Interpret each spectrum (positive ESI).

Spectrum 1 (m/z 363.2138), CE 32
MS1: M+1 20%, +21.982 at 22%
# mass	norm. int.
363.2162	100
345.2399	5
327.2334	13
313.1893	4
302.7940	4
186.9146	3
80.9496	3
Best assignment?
Ion formula probably C19H32NaO5+. This ion alone may not settle the call. Retention 723 s.

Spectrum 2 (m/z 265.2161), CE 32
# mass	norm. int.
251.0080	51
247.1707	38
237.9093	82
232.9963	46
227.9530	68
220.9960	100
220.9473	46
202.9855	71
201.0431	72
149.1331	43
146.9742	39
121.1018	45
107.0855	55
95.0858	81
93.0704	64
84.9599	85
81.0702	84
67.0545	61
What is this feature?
Ion formula probably C17H29O2+. The spectrum may be mixed. Retention 722 s.

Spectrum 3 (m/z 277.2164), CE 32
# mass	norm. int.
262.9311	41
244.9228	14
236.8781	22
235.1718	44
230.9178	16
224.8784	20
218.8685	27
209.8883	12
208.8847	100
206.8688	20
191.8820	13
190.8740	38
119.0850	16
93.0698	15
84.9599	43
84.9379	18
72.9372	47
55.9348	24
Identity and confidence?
Composition C18H29O2+; not identified further. This scan alone may not settle the call. Much of the strong signal is not assigned to this ion. The spectrum may be mixed. Retention 723 s.

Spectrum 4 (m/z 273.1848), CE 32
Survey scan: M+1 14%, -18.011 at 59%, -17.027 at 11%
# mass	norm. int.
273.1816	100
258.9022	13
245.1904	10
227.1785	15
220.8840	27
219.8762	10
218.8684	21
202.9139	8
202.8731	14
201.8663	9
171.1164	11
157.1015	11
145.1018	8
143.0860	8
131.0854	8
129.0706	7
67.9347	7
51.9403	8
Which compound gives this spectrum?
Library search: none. No confident formula. Precursor loses CO to 245.1904, CH2O2 to 227.1785. Small ions: 171.1164 C13H15+, 157.1015 C12H13+, 145.1018 C11H13+, 143.0860 C11H11+, 131.0854 C10H11+. Retention 721 s.

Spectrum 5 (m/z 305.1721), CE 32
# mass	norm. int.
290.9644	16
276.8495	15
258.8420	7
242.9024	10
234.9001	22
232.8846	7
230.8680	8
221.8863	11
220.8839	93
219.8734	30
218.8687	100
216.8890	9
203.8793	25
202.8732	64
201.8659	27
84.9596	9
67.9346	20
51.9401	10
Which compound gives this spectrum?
Ion formula probably C16H26NaO4+. This ion alone may not settle the call. Much of the strong signal is not assigned to this ion. The spectrum may be mixed. Retention 724 s.

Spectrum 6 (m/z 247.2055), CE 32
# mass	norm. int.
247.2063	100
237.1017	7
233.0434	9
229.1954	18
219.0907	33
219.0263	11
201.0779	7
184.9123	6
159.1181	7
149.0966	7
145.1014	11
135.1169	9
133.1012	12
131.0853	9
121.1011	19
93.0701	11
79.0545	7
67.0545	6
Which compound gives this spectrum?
Composition C17H27O+; not identified further. The spectrum may be mixed. Retention 720 s.
Annotated peaks: 247.2063 C17H27O+ precursor; 229.1954 C17H25+ loss of H2O; 149.0966 C10H13O+ loss of C7H14; 145.1014 C11H13+ loss of C6H14O; 135.1169 C10H15+ loss of C7H12O; 133.1012 C10H13+ loss of C7H14O; 131.0853 C10H11+ loss of C7H16O; 121.1011 C9H13+ loss of C8H14O; 93.0701 C7H9+ loss of C10H18O; 79.0545 C6H7+ loss of C11H20O; 67.0545 C5H7+ loss of C12H20O

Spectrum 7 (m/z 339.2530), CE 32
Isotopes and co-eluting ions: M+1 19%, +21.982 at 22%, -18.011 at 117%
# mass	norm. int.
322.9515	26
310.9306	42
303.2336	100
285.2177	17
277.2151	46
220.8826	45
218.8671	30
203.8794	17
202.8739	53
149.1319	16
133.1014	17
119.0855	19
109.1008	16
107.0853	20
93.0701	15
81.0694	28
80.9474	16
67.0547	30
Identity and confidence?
Ion formula probably C20H35O4+. Retention 722 s.

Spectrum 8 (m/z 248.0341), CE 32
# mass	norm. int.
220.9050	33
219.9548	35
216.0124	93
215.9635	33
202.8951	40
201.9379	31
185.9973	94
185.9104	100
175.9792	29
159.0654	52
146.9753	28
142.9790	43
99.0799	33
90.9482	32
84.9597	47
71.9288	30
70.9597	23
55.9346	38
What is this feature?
Reads as inorganic or metal-containing ion. The spectrum may be mixed. Retention 723 s.

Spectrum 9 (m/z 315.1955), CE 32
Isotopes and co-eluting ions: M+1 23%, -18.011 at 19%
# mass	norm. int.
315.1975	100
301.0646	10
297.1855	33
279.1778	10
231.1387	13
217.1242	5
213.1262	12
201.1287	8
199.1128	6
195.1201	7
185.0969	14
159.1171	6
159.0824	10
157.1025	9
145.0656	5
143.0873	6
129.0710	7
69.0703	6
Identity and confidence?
Composition C20H27O3+; not identified further. This scan alone may not settle the call. Retention 724 s.
Annotated peaks: 315.1975 C20H27O3+ precursor; 297.1855 C20H25O2+ loss of H2O; 231.1387 C15H19O2+ loss of C5H8O; 199.1128 C14H15O+ loss of C6H12O2; 185.0969 C13H13O+ loss of C7H14O2; 159.1171 C12H15+ loss of C8H12O3; 145.0656 C10H9O+ loss of C10H18O2; 129.0710 C10H9+ loss of C10H18O3; 69.0703 C5H9+

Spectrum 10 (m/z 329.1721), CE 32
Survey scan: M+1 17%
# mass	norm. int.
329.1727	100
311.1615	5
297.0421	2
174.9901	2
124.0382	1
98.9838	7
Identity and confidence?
Ion formula probably C18H26NaO4+. This scan alone may not settle the call. Retention 721 s.
Annotated peaks: 329.1727 C18H26NaO4+ precursor; 311.1615 C18H24NaO3+ loss of H2O

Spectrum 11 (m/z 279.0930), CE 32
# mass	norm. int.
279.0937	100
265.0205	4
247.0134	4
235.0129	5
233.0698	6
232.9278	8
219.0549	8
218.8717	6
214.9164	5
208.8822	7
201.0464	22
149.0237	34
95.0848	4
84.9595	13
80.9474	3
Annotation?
Composition C18H16OP+; not identified further. The spectrum may be mixed. Retention 726 s.

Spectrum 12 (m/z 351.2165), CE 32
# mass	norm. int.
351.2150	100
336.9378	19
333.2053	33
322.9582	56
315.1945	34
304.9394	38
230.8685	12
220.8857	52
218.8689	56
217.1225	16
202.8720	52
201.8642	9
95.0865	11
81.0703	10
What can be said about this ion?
Ion formula probably C20H31O5+. Much of the strong signal is not assigned to this ion. The spectrum may be mixed. Retention 723 s.

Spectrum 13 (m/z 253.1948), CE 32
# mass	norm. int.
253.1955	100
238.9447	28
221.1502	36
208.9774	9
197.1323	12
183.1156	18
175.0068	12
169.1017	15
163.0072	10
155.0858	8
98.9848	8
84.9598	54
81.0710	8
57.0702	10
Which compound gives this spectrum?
Composition C19H25+; not identified further. This scan alone may not settle the call. The spectrum may be mixed. Retention 722 s.

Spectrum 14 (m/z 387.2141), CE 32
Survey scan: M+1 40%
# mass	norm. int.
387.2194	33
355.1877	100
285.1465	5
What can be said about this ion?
Composition C21H32NaO5+; not identified further. This scan alone may not settle the call. Retention 723 s.
Annotated peaks: 355.1877 C20H28NaO4+ loss of CH4O; 285.1465 C16H22NaO3+ loss of C5H10O2

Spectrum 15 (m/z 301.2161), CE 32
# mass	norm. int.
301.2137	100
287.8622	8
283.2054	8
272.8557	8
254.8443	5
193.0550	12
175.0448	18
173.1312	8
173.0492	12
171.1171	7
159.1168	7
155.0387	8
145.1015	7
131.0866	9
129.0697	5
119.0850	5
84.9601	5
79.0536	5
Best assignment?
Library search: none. No confident formula. Precursor loses H2O to 283.2054. Small ions: 171.1171 C13H15+, 159.1168 C12H15+, 145.1015 C11H13+, 129.0697 C10H9+. The spectrum may be mixed. Retention 724 s.

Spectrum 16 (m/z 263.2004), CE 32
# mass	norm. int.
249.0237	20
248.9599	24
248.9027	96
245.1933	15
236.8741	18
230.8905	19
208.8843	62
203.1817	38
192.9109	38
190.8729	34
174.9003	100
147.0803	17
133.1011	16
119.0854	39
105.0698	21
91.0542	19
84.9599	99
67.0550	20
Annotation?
Composition C17H27O2+; not identified further. This scan alone may not settle the call. Much of the strong signal is not assigned to this ion. The spectrum may be mixed. Retention 725 s.

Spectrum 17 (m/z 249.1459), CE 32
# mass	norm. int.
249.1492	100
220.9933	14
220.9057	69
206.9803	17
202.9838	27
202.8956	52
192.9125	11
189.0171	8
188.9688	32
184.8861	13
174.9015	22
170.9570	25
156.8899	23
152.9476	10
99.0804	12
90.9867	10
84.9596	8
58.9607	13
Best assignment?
Reads as inorganic or metal-containing ion. The spectrum may be mixed. Retention 723 s.

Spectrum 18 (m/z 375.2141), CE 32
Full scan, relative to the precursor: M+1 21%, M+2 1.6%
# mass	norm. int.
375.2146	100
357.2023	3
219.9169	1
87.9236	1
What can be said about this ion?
Composition C20H32NaO5+; not identified further. Retention 722 s.

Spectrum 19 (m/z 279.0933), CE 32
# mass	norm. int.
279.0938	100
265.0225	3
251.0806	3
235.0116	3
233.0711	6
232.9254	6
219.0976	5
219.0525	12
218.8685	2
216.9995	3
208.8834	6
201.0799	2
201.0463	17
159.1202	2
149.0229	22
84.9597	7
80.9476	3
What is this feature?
Composition C18H16OP+; not identified further. The spectrum may be mixed. Retention 722 s.

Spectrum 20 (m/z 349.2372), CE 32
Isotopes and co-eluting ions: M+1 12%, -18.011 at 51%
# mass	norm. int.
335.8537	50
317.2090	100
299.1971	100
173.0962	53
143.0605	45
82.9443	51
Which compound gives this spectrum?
Composition C21H33O4+; not identified further. This scan alone may not settle the call. Retention 722 s.

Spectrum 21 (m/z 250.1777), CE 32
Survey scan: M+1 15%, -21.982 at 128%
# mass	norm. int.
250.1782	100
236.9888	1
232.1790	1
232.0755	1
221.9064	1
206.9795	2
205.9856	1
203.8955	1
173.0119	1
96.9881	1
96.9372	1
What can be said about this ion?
Composition C13H25NNaO2+; not identified further. This ion alone may not settle the call. Retention 726 s.

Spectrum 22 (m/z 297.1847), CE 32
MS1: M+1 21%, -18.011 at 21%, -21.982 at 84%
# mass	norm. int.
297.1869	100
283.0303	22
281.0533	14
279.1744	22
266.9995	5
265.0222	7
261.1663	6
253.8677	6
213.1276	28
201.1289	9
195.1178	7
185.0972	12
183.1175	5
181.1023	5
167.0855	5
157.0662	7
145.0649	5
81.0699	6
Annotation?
Composition C20H25O2+; not identified further. This scan alone may not settle the call. Retention 721 s.
Structure candidates for C20H26O3 [M+H-H2O]+, most likely first: CCCCCC=CC=C1C(=O)C=CC1CC=CCC=CC(=O)O: 11%; other: 89%
Annotated peaks: 297.1869 C20H25O2+ precursor; 279.1744 C20H23O+ loss of H2O; 213.1276 C15H17O+ loss of C5H8O; 195.1178 C15H15+ loss of C5H10O2; 185.0972 C13H13O+ loss of C7H12O; 183.1175 C14H15+ loss of C6H10O2; 181.1023 C14H13+ loss of C6H12O2; 167.0855 C13H11+ loss of C7H14O2; 145.0649 C10H9O+ loss of C10H16O; 81.0699 C6H9+

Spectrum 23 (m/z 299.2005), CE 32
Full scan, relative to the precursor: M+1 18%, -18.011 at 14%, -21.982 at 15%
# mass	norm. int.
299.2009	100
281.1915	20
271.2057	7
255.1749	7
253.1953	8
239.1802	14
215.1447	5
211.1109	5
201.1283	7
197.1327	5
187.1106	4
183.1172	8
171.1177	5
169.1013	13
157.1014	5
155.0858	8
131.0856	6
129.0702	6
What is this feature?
Composition C20H27O2+; not identified further. Retention 722 s.
Annotated peaks: 299.2009 C20H27O2+ precursor; 271.2057 C19H27O+ loss of CO; 255.1749 C18H23O+ loss of C2H4O; 253.1953 C19H25+ loss of CH2O2; 239.1802 C18H23+ loss of C2H4O2; 201.1283 C14H17O+ loss of C6H10O; 197.1327 C15H17+ loss of C5H10O2; 183.1172 C14H15+ loss of C6H12O2; 171.1177 C13H15+ loss of C7H12O2; 169.1013 C13H13+ loss of C7H14O2; 157.1014 C12H13+ loss of C8H14O2; 155.0858 C12H11+ loss of C8H16O2; 131.0856 C10H11+ loss of C10H16O2; 129.0702 C10H9+ loss of C10H18O2

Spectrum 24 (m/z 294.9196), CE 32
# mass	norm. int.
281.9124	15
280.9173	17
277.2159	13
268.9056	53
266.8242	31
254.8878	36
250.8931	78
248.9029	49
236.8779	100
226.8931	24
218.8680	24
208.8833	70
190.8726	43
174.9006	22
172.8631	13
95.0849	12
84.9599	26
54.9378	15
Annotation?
Reads as inorganic or metal-containing ion. The spectrum may be mixed. Retention 724 s.

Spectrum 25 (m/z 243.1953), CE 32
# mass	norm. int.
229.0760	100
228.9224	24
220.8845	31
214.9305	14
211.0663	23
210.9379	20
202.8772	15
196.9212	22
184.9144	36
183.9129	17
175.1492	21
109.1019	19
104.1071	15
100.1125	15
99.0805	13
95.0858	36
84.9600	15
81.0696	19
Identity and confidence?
Composition C14H27O3+; not identified further. This scan alone may not settle the call. Much of the strong signal is not assigned to this ion. The spectrum may be mixed. Retention 725 s.

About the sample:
Sample origin: Homo sapiens
Acquired on: Thermo Q Exactive HF-X Orbitrap
Birth outcome: Not-live birth
Material: seminal plasma
Clinical group: normal semen quality
Sample: seminal quality: NSQ; chromatography: Reversed phase; Acquity UPLC HSS T3 C18 (100 x 2.1mm, 1.8um)
Data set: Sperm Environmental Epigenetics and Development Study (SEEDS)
